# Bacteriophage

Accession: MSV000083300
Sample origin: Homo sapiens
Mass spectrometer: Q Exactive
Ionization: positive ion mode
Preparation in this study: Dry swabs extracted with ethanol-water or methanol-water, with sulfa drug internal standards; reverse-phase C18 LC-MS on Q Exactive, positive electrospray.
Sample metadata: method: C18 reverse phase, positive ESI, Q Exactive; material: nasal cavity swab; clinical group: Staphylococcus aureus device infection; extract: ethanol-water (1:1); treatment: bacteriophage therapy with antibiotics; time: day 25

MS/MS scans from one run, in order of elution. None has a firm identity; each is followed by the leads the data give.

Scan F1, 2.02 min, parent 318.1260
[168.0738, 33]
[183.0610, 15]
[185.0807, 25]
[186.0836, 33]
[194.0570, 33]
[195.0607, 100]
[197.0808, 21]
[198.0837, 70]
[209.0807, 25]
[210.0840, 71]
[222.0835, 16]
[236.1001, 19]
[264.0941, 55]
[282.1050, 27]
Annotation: Ion formula C14H21O8+; adduct and structure open. What was isolated is the M+1 isotope of that ion.

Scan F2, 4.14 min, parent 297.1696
[59.0496, 36] <C3H7O+>
[81.0701, 20] <C6H9+>
[93.0698, 13] <C7H9+>
[95.0855, 22] <C7H11+>
[99.0441, 14] <C5H7O2+>
[105.0336, 55] <C7H5O+>
[107.0855, 16] <C8H11+>
[109.0651, 14] <C7H9O+>
[109.1011, 19] <C8H13+>
[111.0804, 16] <C7H11O+>
[133.0648, 58] <C9H9O+>
[163.0753, 100] <C10H11O2+>
[279.1941, 14]
[297.1683, 15] <precursor>
Annotation: Likely formula C16H24O5 ([M+H]+, ion C16H25O5+).
Structure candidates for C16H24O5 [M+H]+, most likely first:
- CC(CO)OCC(C)OCC(C)OC(=O)c1ccccc1: 0.18
- 2-[2-(2-hydroxypropoxy)propoxy]propyl benzoate, CC(O)COC(C)COC(C)COC(=O)c1ccccc1: 0.05
- other: 0.77

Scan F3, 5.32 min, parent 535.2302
[57.0703, 5] <C4H9+>
[71.0857, 5] <C5H11+>
[81.0698, 7] <C6H9+>
[86.0173, 4]
[89.0599, 11]
[118.0394, 5]
[149.0596, 7] <C9H9O2+>
[315.1198, 29] <C16H20NaO5+>
[413.1944, 10] <C22H30NaO6+>
[535.2299, 100] <precursor>
Annotation: Tentative composition C29H36NaO8+.

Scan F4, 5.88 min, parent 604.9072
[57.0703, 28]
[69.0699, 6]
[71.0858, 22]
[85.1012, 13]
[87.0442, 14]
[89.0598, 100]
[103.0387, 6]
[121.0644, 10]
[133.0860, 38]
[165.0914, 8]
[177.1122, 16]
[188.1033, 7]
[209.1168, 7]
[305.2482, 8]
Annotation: Fragments with one fitting formula: 165.0914 C10H13O2+, 133.0860 C6H13O3+, 121.0644 C8H9O+, 103.0387 C4H7O3+, 89.0598 C4H9O2+, 87.0442 C4H7O2+, 85.1012 C6H13+, 71.0858 C5H11+, 69.0699 C5H9+, 57.0703 C4H9+.

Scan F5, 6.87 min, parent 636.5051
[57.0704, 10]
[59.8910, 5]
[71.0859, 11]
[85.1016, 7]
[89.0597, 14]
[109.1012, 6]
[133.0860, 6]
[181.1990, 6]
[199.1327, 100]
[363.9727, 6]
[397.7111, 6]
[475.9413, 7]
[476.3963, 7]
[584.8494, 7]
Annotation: Ranked ion formulas (unconfirmed): C34H70NO9+ (56% of fragment height). Fragments with one fitting formula: 133.0860 C6H13O3+, 109.1012 C8H13+, 89.0597 C4H9O2+, 85.1016 C6H13+, 71.0859 C5H11+, 57.0704 C4H9+.
